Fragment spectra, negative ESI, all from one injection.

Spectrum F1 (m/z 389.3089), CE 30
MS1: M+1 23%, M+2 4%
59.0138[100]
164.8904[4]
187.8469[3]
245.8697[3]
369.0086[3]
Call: Candidate ion formulas, none certain: C22H45O3S-, score 0.39. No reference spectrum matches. Retention time: 1030 s.

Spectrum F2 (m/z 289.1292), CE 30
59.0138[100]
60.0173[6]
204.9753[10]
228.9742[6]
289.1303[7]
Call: Ion formula probably C13H21O7-. A better scan would help confirm this. The spectrum may be mixed. Retention time: 1031 s.
Peak formulas, by exact mass: 59.0138 C2H3O2-; 289.1303 C13H21O7- precursor

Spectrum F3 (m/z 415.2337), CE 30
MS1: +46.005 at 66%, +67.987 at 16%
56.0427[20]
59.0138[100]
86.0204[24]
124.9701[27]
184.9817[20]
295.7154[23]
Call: Ion formula probably C21H35O8-. A better scan would help confirm this. Retention time: 1031 s.

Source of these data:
Organism or sample type: Caenorhabditis elegans
Instrument: Thermo Orbitrap ID-X Tribrid
Time: day 1 adult
Material: whole worms (day 1 adults)
Genotype: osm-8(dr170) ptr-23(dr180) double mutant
Medium: NGM plates with OP50, 51 mM NaCl
Method: negative mode lipidomics, C18
Sample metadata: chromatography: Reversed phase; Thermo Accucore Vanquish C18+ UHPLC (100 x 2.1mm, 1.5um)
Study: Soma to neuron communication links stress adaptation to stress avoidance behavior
